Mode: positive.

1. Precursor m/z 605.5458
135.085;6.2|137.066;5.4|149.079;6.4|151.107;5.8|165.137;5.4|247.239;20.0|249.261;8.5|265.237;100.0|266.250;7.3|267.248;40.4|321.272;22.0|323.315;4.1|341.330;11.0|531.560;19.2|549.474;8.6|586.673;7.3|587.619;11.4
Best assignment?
Tentative composition C39H73O4+. Observed at 55.8 min.

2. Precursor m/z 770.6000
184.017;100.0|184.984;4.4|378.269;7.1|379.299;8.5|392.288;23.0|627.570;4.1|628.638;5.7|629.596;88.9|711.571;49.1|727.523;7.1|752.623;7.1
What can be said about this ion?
Tentative composition C44H85NO7P+. Observed at 55.8 min.

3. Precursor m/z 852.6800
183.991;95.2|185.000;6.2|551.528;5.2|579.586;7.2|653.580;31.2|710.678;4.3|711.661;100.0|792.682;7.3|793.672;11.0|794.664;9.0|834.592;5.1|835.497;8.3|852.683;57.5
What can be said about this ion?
Tentative composition C50H95NO7P+. This scan alone may not settle the call. Confidence 0.67. Observed at 55.9 min.
Fragment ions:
- 852.683 = precursor
- 711.661 = C48H87O3+
- 710.678 = C48H88NO2+
- 653.580 = C44H77O3+
- 183.991 = C7H5O4P+•

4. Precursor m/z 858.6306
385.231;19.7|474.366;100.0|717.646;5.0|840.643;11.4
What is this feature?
Ion formula C51H89NO7P+; adduct and structure open. This scan alone may not settle the call. Confidence 0.94. Observed at 56.0 min.
Fragment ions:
- 474.366 = C26H53NO4P+
- 385.231 = C17H38O7P+

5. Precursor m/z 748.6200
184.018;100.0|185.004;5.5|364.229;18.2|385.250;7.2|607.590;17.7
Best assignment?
Tentative composition C42H87NO7P+. This scan alone may not settle the call. Some main peaks are unassigned, so the spectrum may be mixed. Observed at 56.0 min.

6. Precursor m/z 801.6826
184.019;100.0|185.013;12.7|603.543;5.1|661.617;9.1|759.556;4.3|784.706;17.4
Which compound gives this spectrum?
Tentative composition C46H94N2O6P+. This scan alone may not settle the call. Observed at 56.3 min.

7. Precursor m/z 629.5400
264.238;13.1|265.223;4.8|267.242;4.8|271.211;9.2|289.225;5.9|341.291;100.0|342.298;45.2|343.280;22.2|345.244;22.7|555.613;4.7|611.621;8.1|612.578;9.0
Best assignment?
Ranked ion formulas (unconfirmed): C36H73N2O6+ 0.13. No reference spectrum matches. Observed at 56.3 min.

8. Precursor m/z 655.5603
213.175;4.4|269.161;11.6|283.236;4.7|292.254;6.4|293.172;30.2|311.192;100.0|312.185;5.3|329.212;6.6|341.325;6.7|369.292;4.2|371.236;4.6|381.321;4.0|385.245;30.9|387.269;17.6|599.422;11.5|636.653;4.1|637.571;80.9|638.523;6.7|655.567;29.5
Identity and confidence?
Ion formula C43H75O4+; adduct and structure open. This scan alone may not settle the call. Some main peaks are unassigned, so the spectrum may be mixed. Observed at 56.4 min.

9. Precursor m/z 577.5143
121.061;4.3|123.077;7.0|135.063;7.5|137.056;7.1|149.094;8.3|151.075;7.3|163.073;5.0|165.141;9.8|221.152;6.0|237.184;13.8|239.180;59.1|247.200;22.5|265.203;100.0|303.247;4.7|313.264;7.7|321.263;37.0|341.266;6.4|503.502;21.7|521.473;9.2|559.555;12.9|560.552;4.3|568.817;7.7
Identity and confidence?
Ion formula C37H69O4+; adduct and structure open. This scan alone may not settle the call. Observed at 56.5 min.

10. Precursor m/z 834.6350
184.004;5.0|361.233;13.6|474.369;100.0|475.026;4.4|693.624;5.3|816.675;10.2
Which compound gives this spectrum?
Tentative composition C49H89NO7P+. This scan alone may not settle the call. Confidence 0.75. Observed at 56.6 min.
Fragment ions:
- 693.624 = C44H86O3P+
- 474.369 = C26H53NO4P+

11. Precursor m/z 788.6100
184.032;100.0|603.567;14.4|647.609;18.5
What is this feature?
Tentative composition C44H87NO8P+. Observed at 56.7 min.

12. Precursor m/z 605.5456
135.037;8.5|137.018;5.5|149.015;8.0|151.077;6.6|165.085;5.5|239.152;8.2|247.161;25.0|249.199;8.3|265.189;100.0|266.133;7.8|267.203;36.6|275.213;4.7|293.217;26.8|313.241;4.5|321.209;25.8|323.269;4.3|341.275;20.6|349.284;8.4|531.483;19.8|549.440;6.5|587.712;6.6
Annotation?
Ion formula C39H73O4+; adduct and structure open. This scan alone may not settle the call. Observed at 56.8 min.

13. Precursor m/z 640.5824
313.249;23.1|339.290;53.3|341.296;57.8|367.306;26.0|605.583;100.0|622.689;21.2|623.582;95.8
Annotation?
Ion formula C39H78NO5+; adduct and structure open. Observed at 56.8 min.

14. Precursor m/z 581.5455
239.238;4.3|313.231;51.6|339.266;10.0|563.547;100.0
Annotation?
Tentative composition C37H73O4+. This scan alone may not settle the call. Some main peaks are unassigned, so the spectrum may be mixed. Observed at 56.8 min.

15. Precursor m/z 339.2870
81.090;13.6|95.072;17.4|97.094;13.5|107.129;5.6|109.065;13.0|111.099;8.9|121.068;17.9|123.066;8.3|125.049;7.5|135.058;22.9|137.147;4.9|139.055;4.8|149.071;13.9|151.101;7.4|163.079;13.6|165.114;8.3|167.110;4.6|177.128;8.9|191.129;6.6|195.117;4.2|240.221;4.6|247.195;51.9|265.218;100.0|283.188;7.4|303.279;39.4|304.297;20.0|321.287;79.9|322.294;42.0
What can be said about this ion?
Tentative composition C21H39O3+. This scan alone may not settle the call. Some main peaks are unassigned, so the spectrum may be mixed. Observed at 56.9 min.

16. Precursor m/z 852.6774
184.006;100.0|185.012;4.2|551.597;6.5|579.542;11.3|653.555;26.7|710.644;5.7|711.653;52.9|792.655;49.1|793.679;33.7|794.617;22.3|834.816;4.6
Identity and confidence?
C50H95NO7P+; most likely C50H94NO7P as [M+H]+. No structure assigned. This scan alone may not settle the call. Confidence 0.80. Observed at 56.9 min.
Fragment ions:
- 794.617 = C47H87O7P+•
- 793.679 = C49H94O5P+
- 792.655 = C48H91NO5P+

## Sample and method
Sample origin: Homo sapiens
Acquired on: LTQ Orbitrap Velos
Preparation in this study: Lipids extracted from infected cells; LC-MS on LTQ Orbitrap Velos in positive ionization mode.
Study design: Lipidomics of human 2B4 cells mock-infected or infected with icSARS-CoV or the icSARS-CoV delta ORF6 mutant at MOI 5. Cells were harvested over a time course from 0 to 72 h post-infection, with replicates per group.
Sample: time: 12 h post-infection; method: lipidomics, positive ionization, LTQ Orbitrap Velos; dose: MOI 5; strain: 2B4; material: cells; treatment: icSARS-CoV delta ORF6 mutant infection
Dataset: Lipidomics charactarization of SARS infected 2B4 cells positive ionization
Tags: proteomics
Repository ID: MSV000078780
